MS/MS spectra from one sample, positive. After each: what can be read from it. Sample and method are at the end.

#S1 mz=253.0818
92.0480 121 C6H6N+ (C5H7NO5 lost)
101.0231 76 C4H5O3+ (C7H8N2O2 lost)
107.0597 284 C6H7N2+ (C5H6O5 lost)
119.0352 56
123.0793 42 C8H11O+ (C3H2N2O4 lost)
135.0552 999 C7H7N2O+ (C4H6O4 lost)
136.0594 67
137.0477 34
145.0240 20
147.0544 25
164.1078 36
189.0626 21
Assignment: Tentative composition C11H13N2O5+. Retention time: 150 s.
Chance of each structure for C11H12N2O5 [M+H]+: 4-(Acetylamino)-3-[(hydroxyacetyl)amino]benzoic acid, CC(=O)Nc1ccc(C(=O)O)cc1NC(=O)CO 39%; none of these 61%

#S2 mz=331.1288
92.0465 59
96.0441 60 C5H6NO+
105.0342 83
107.0485 999 C7H7O+
109.0751 862 C6H9N2+
111.0406 52
121.0282 57 C7H5O2+
121.0679 111
123.0796 57 C8H11O+
133.0762 68 C8H9N2+ (C9H10O5 lost)
137.0710 67 C7H9N2O+ (C10H10O4 lost)
138.0541 405 C7H8NO2+ (C10H11NO3 lost)
143.0931 105
149.0634 102
151.0855 323 C8H11N2O+ (C9H8O4 lost)
155.0810 206 C7H11N2O2+ (C10H8O3 lost)
186.0878 51
197.0976 74
198.0900 73 C13H12NO+ (C4H7NO4 lost)
199.0917 50
217.0476 60 C12H9O4+ (C5H10N2O lost)
221.0722 53
226.0983 57
230.0791 247 C13H12NO3+ (C4H7NO2 lost)
243.1120 330 C14H15N2O2+ (C3H4O3 lost)
267.1111 110 C16H15N2O2+ (CH2O2 + H2O lost)
272.0898 239 C15H14NO4+ (C2H5NO lost)
275.1243 84
Assignment: Tentative composition C17H19N2O5+. Retention time: 166 s.

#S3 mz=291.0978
89.0387 63 C7H5+
92.0486 82 C6H6N+ (C8H9NO5 lost)
108.0447 61 C6H6NO+ (C8H9NO4 lost)
125.0586 61 C7H9O2+ (C7H6N2O3 lost)
133.0272 115 C8H5O2+ (C6H10N2O3 lost)
144.0435 199 C9H6NO+ (C5H9NO4 lost)
158.0618 46
159.0303 49
159.0694 48
161.0233 209 C9H5O3+ (C5H10N2O2 lost)
162.0252 68
165.0175 120 C8H5O4+ (C6H10N2O lost)
179.0327 860 C9H7O4+ (C5H8N2O lost)
180.0357 70
185.0454 49
185.0702 140 C11H9N2O+ (C3H6O4 lost)
199.0488 55 C11H7N2O2+ (C3H8O3 lost)
201.0652 533 C11H9N2O2+ (C3H6O3 lost)
202.0674 51
203.0333 214 C11H7O4+ (C3H8N2O lost)
204.0382 58
213.0643 398 C12H9N2O2+ (C2H6O3 lost)
214.0713 115 C12H10N2O2+•
221.0465 88
227.0801 74 C13H11N2O2+ (CH2O2 + H2O lost)
231.0753 311 C12H11N2O3+ (C2H4O2 lost)
273.0869 999
274.0876 223
Assignment: Tentative composition C14H15N2O5+. Retention time: 168 s.

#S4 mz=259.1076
129.0547 61 C6H9O3+ (C8H6N2 lost)
130.0633 47
169.0735 46
170.0834 20
184.0612 27
197.0698 84 C12H9N2O+ (C2H6O2 lost)
198.0778 624 C12H10N2O+•
199.0860 999 C12H11N2O+ (C2H4O2 lost)
200.0900 98
214.0860 57 C13H12NO2+ (CH3NO lost)
241.0971 532
242.1013 57
Assignment: Ion C14H15N2O3+, likely [M+H]+ of C14H14N2O3; structure open. Retention time: 170 s.

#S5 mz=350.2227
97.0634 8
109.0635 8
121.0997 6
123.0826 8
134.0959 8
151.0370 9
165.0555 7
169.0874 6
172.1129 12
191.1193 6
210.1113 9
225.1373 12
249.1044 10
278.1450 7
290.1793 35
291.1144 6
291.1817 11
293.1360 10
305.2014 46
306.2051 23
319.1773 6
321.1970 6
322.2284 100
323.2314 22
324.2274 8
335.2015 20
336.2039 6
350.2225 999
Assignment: Fragments with one fitting formula: 134.0959 C9H12N+, 121.0997 C9H13+. Formula: undetermined. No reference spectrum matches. Retention time: 171 s.

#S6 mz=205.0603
95.0848 62
104.0491 258 C7H6N+ (C3H3NO3 lost)
113.9604 53
123.0796 53
129.0581 54
131.0587 357 C8H7N2+ (C2H2O3 lost)
132.0431 91 C8H6NO+ (C2H3NO2 lost)
135.0515 72
159.0552 498 C9H7N2O+ (CH2O2 lost)
161.0699 58 C9H9N2O+ (CO2 lost)
162.1002 57
164.0400 123
170.0219 91
177.0658 999 C9H9N2O2+ (CO lost)
178.0669 153
187.0850 67
188.0301 45
205.0595 66 C10H9N2O3+ precursor
Assignment: Ion C10H9N2O3+, likely [M+H]+ of C10H8N2O3; structure open. Retention time: 172 s.

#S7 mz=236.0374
107.0484 999 C7H7O+ (C4H3NO2S lost)
108.0518 29
139.0201 108 C7H7OS+ (C4H3NO2 lost)
141.9941 109 C5H4NO2S+ (C6H6O lost)
150.0142 86
190.0336 62
218.0269 142 C11H8NO2S+ (H2O lost)
236.0371 432 C11H10NO3S+ precursor
Assignment: Ion C11H10NO3S+, likely [M+H]+ of C11H9NO3S; structure open. Retention time: 176 s.

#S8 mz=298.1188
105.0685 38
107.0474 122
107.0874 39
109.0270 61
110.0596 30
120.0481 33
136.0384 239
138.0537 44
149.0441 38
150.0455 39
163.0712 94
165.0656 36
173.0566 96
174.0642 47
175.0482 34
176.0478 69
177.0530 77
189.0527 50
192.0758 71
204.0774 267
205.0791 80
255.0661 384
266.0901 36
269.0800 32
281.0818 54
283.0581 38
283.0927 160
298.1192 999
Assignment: Fragments with one fitting formula: 110.0596 C6H8NO+, 105.0685 C8H9+. Formula: undetermined. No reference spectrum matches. Retention time: 180 s.

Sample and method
Sample origin: Penicillium philippinense
Instrument: impact HD
Preparation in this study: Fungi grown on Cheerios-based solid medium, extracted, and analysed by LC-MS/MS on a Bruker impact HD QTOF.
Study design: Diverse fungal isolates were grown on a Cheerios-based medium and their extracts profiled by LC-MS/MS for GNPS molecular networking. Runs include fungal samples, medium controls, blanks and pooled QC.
Medium: Cheerios-based medium
Material: fungal culture extract
Dataset: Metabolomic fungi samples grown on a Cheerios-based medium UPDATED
